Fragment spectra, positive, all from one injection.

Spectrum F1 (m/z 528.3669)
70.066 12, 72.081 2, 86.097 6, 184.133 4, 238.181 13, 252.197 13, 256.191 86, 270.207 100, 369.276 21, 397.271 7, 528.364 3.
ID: Fragments with one fitting formula: 86.097 C5H12N+, 70.066 C4H8N+. Candidate ion formulas, none certain: C25H55NO8P+ (100% of fragment height). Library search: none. RT 7.2 min.

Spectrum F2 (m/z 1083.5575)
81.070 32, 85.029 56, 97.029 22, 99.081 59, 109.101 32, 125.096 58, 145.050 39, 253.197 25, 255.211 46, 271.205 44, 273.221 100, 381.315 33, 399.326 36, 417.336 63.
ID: [M+H]+ of C51H86O24; a weak lead is CC(CCC1(O)OC2CC3C4CCC5CC(OC6OC(CO)C(OC7OC(CO)C(O)C(O)C7O)C(O)C6OC6OC(CO)C(O)C(O)C6O)CCC5(C)C4CCC3(C)C2C1C)COC1OC(CO)C(O)C(O)C1O or something close to it. Likely class: Steroids and steroid derivatives. (p = 0.52). RT 7.5 min.
Peaks: m/z 81.070 C6H9+; m/z 85.029 C4H5O2+; m/z 97.029 C5H5O2+; m/z 99.081 C6H11O+; m/z 109.101 C8H13+; m/z 125.096 C8H13O+; m/z 145.050 C6H9O4+; m/z 255.211 C19H27+; m/z 273.221 C19H29O+; m/z 381.315 C27H41O+; m/z 399.326 C27H43O2+; m/z 417.336 C27H45O3+
Ranked candidates for C51H86O24 [M+H]+: CC(CCC1(O)OC2CC3C4CCC5CC(OC6OC(CO)C(OC7OC(CO)C(O)C(O)C7O)C(O)C6OC6OC(CO)C(O)C(O)C6O)CCC5(C)C4CCC3(C)C2C1C)COC1OC(CO)C(O)C(O)C1O: 14%; something else: 86%

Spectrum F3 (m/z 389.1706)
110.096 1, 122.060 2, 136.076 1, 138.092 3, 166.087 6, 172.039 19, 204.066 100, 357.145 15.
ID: Ion C20H25N2O6+, likely [M+H]+ of C20H24N2O6; structure open. (p = 0.74). RT 7.5 min.
Peaks: m/z 166.087 C9H12NO2+; m/z 172.039 C10H6NO2+; m/z 204.066 C11H10NO3+; m/z 357.145 C19H21N2O5+ loss of CH4O

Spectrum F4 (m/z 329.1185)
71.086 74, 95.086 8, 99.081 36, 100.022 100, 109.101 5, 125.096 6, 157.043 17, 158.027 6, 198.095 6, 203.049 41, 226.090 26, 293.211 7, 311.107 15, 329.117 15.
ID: Ion C14H21N2O5S+, likely [M+H]+ of C14H20N2O5S; structure open. (p = 0.78). RT 8.1 min.
Peaks: m/z 71.086 C5H11+; m/z 95.086 C7H11+; m/z 99.081 C6H11O+; m/z 100.022 C4H6NS+; m/z 109.101 C8H13+; m/z 125.096 C8H13O+; m/z 157.043 C6H9N2OS+; m/z 158.027 C6H8NO2S+; m/z 198.095 C10H16NOS+; m/z 203.049 C7H11N2O3S+; m/z 226.090 C11H16NO2S+; m/z 311.107 C14H19N2O4S+ loss of H2O; m/z 329.117 precursor

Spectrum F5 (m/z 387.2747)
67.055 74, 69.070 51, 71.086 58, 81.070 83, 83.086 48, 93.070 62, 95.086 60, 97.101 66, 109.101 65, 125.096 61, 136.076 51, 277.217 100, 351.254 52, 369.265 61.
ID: Ion C21H39O6+, likely [M+H]+ of C21H38O6; structure open. (p = 0.76). RT 8.4 min.
Peaks: m/z 67.055 C5H7+; m/z 69.070 C5H9+; m/z 71.086 C5H11+; m/z 81.070 C6H9+; m/z 83.086 C6H11+; m/z 93.070 C7H9+; m/z 95.086 C7H11+; m/z 97.101 C7H13+; m/z 109.101 C8H13+; m/z 125.096 C8H13O+; m/z 277.217 C18H29O2+; m/z 351.254 C21H35O4+ loss of 2 H2O; m/z 369.265 C21H37O5+ loss of H2O

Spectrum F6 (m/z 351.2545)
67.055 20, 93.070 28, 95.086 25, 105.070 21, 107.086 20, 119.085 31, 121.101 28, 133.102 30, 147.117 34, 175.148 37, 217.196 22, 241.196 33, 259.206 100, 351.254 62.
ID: Fragments with one fitting formula: 147.117 C11H15+, 133.102 C10H13+, 121.101 C9H13+, 119.085 C9H11+, 107.086 C8H11+, 105.070 C8H9+, 95.086 C7H11+, 93.070 C7H9+, 67.055 C5H7+. No confident formula. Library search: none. RT 8.9 min.

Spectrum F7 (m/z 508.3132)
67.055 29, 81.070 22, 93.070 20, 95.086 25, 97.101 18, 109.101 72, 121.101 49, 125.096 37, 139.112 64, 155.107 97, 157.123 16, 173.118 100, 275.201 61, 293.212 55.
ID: Tentative composition C24H46NO10+. (p = 0.74). RT 9.0 min.
Peaks: m/z 67.055 C5H7+; m/z 81.070 C6H9+; m/z 93.070 C7H9+; m/z 95.086 C7H11+; m/z 97.101 C7H13+; m/z 109.101 C8H13+; m/z 121.101 C9H13+; m/z 125.096 C8H13O+; m/z 139.112 C9H15O+; m/z 155.107 C9H15O2+; m/z 157.123 C9H17O2+; m/z 173.118 C9H17O3+; m/z 275.201 C18H27O2+

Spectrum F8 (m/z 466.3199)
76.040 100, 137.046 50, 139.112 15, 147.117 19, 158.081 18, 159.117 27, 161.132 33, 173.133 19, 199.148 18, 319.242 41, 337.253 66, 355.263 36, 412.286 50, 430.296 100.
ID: Fragments with one fitting formula: 173.133 C13H17+, 161.132 C12H17+, 159.117 C12H15+, 158.081 C7H12NO3+, 147.117 C11H15+, 139.112 C9H15O+, 137.046 C5H5N4O+, 76.040 C2H6NO2+. No confident formula. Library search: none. RT 9.0 min.

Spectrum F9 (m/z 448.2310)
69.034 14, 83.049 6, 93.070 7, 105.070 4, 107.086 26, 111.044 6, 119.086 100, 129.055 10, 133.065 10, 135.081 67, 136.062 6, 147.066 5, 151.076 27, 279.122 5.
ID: Ion C24H34NO7+, likely [M+NH4]+ of C24H30O7; structure open. (p = 0.77). RT 9.3 min.
Peaks: m/z 69.034 C4H5O+; m/z 83.049 C5H7O+; m/z 93.070 C7H9+; m/z 105.070 C8H9+; m/z 107.086 C8H11+; m/z 111.044 C6H7O2+; m/z 119.086 C9H11+; m/z 129.055 C6H9O3+; m/z 133.065 C9H9O+; m/z 135.081 C9H11O+; m/z 147.066 C6H11O4+; m/z 151.076 C9H11O2+; m/z 279.122 C15H19O5+

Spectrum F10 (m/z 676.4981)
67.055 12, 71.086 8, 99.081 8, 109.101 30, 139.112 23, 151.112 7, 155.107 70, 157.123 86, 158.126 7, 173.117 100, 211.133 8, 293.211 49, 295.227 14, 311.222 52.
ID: Tentative composition C36H70NO10+. (p = 0.50). RT 9.7 min.
Peaks: m/z 67.055 C5H7+; m/z 71.086 C5H11+; m/z 99.081 C6H11O+; m/z 109.101 C8H13+; m/z 139.112 C9H15O+; m/z 151.112 C10H15O+; m/z 155.107 C9H15O2+; m/z 157.123 C9H17O2+; m/z 173.117 C9H17O3+; m/z 211.133 C12H19O3+; m/z 293.211 C18H29O3+; m/z 295.227 C18H31O3+; m/z 311.222 C18H31O4+

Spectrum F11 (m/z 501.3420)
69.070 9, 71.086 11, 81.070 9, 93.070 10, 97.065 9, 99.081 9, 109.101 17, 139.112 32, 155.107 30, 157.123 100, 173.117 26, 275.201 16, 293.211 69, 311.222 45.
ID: Candidate ion formulas, none certain: C27H49O8+ (93% of fragment height). If C27H49O8+: fragments: 311.222 C18H31O4+, 293.211 C18H29O3+, 275.201 C18H27O2+, 173.117 C9H17O3+, 157.123 C9H17O2+, 155.107 C9H15O2+, 139.112 C9H15O+, 109.101 C8H13+, 99.081 C6H11O+, 97.065 C6H9O+, 93.070 C7H9+, 81.070 C6H9+, 71.086 C5H11+, 69.070 C5H9+. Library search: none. RT 9.7 min.

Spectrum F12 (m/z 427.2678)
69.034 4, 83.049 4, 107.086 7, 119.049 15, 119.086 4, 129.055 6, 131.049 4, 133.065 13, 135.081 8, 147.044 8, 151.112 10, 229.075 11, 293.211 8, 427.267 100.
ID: Fragments with one fitting formula: 151.112 C10H15O+, 135.081 C9H11O+, 129.055 C6H9O3+, 119.086 C9H11+, 107.086 C8H11+, 83.049 C5H7O+, 69.034 C4H5O+. No confident formula. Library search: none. RT 9.8 min.

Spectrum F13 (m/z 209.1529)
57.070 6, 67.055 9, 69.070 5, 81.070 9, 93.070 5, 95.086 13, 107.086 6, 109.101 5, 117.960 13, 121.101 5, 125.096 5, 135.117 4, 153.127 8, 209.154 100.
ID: The ion is C13H21O2+. (p = 1.00). RT 10.8 min.
Peaks: m/z 57.070 C4H9+; m/z 67.055 C5H7+; m/z 69.070 C5H9+; m/z 81.070 C6H9+; m/z 93.070 C7H9+; m/z 95.086 C7H11+; m/z 107.086 C8H11+; m/z 109.101 C8H13+; m/z 121.101 C9H13+ loss of C4H8O2; m/z 125.096 C8H13O+ loss of C5H8O; m/z 135.117 C10H15+ loss of C3H6O2; m/z 153.127 C10H17O+ loss of C3H4O; m/z 209.154 precursor

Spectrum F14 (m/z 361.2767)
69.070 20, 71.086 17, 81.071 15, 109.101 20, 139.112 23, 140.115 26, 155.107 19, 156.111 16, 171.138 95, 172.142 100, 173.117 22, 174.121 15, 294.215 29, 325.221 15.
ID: Tentative composition C19H38NO5+. The selected precursor is its M+1 isotope peak. (p = 0.59). RT 10.9 min.

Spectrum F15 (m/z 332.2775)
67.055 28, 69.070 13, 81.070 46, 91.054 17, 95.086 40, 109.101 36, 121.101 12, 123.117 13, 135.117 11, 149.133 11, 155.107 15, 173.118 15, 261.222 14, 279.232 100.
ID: Fragments with one fitting formula: 123.117 C9H15+, 121.101 C9H13+, 109.101 C8H13+, 95.086 C7H11+, 91.054 C7H7+, 81.070 C6H9+, 69.070 C5H9+, 67.055 C5H7+. Often a marker: 91.054 (benzyl or tropylium); isomers are possible. No confident formula. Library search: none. RT 11.1 min.

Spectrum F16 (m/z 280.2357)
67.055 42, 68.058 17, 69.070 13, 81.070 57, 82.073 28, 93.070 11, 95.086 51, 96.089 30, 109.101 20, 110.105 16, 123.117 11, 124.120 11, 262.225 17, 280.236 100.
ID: The ion is C18H31O2+. Likely class: Fatty Acyls. The selected precursor is its M+1 isotope peak. (p = 0.98). RT 11.2 min.

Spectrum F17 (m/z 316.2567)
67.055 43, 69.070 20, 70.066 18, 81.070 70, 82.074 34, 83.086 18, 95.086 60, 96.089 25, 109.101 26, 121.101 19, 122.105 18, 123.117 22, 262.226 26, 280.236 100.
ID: Neutral losses: 2 H2O to 280.236, 3 H2O to 262.226. Fragments with one fitting formula: 109.101 C8H13+, 95.086 C7H11+, 83.086 C6H11+, 81.070 C6H9+, 70.066 C4H8N+, 69.070 C5H9+, 67.055 C5H7+. Often a marker: 70.066 (proline immonium); isomers are possible. No confident formula. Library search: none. RT 11.3 min.

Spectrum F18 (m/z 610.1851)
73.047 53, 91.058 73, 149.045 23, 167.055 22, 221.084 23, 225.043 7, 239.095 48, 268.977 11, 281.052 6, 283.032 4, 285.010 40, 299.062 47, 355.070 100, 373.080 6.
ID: Reads as siloxane background ion. (p = 0.95). RT 14.2 min.

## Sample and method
Source given for the study: 818|Bacteroides thetaiotaomicron
Instrument: Q Exactive
Study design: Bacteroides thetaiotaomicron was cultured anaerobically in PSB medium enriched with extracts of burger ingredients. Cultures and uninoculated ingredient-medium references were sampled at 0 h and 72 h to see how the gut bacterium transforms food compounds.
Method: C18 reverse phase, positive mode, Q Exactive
Extract: C18 SPE, methanol-water (1:1)
Time: 0 h
Medium: PSB
Treatment: Tomato extract
Data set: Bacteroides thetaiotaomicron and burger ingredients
